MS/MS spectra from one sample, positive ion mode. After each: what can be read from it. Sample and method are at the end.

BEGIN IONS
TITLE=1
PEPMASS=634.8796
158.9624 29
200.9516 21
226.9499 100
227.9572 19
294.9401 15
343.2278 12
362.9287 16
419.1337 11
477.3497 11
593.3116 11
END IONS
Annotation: Likely inorganic or metal-containing ion. A better scan would help confirm this. Retention time: 10.2 min.

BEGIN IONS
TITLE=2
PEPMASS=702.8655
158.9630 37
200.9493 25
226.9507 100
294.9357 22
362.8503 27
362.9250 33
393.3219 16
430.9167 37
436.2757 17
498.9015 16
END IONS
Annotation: Probably not a sample metabolite as such: salt cluster ion, C7H14O21P2Na9+. A better scan would help confirm this. Retention time: 10.3 min.

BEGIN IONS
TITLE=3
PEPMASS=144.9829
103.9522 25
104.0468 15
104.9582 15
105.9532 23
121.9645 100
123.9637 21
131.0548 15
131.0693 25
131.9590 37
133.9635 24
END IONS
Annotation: Tentative composition C5H2N2NaS+. This spectrum alone may not be enough to confirm it. Much of the strong signal is not assigned to this ion. Retention time: 10.3 min.

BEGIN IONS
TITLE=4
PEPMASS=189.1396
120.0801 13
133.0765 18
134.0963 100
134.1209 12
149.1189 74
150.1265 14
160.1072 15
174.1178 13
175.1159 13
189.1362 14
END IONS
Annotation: C12H17N2+; most likely C12H16N2 as [M+H]+. No structure assigned. Retention time: 10.4 min.
Candidates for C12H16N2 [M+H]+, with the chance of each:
  0.43 Ipidacrine, Nc1c2c(nc3c1CCC3)CCCC2
  0.57 other
Assigned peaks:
  m/z 120.0801 C8H10N+
  m/z 133.0765 C8H9N2+
  m/z 134.0963 C9H12N+
  m/z 150.1265 C10H16N+

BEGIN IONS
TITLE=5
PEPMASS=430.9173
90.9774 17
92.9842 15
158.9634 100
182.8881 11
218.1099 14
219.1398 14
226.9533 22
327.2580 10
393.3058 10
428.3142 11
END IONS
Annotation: Likely inorganic or metal-containing ion. A better scan would help confirm this. Retention time: 10.5 min.

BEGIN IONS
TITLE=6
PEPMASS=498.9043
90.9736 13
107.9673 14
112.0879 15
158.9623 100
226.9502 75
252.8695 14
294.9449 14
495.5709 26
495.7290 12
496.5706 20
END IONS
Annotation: Likely inorganic or metal-containing ion. A better scan would help confirm this. Retention time: 10.7 min.

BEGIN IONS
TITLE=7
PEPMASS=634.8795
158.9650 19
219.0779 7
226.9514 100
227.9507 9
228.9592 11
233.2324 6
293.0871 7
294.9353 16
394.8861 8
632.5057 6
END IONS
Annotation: Likely inorganic or metal-containing ion. A better scan would help confirm this. Retention time: 10.7 min.

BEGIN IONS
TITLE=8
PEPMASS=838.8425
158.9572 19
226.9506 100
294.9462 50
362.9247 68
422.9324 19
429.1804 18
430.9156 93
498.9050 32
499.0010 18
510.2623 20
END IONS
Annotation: Probably not a sample metabolite as such: salt cluster ion, C9H8O17F12P2Na7+. A better scan would help confirm this. Retention time: 10.7 min.

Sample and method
Organism or sample type: Acropora yongei
Acquired on: maXis
Preparation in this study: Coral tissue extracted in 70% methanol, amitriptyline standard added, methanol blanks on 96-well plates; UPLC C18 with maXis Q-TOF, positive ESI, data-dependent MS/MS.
Sample: extract: 70% methanol; method: C18 UPLC, positive ESI, maXis Q-TOF; material: coral tissue extract
Data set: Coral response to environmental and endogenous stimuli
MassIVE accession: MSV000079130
